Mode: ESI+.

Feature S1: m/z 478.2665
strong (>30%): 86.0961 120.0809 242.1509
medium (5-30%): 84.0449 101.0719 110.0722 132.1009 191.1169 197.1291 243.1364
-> Ion formula probably C23H36N5O6+. (p = 0.56). Elutes at 3.3 min.
Peaks:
- 84.0449 C4H6NO+
- 86.0961 C5H12N+
- 101.0719 C4H9N2O+
- 120.0809 C8H10N+
- 132.1009 C6H14NO2+
- 191.1169 C11H15N2O+
- 197.1291 C10H17N2O2+

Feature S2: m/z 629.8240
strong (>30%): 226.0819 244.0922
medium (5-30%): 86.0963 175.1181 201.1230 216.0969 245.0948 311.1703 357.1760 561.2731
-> Low-mass fragments fit 86.0963 C5H12N+. Often a marker: 86.0963 (leucine or isoleucine immonium); isomers are possible. Elutes at 3.4 min.

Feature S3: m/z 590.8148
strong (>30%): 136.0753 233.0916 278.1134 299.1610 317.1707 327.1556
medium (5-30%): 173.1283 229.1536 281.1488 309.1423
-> No confident match or formula. Elutes at 3.4 min.

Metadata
Species: Mus musculus
MS platform: maXis
Preparation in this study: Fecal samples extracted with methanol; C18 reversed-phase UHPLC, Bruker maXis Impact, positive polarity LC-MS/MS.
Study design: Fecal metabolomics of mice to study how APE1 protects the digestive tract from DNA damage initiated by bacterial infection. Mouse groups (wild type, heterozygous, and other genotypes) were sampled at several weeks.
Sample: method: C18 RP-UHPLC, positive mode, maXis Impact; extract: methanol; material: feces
Data set: SEED Mouse Fecal
MassIVE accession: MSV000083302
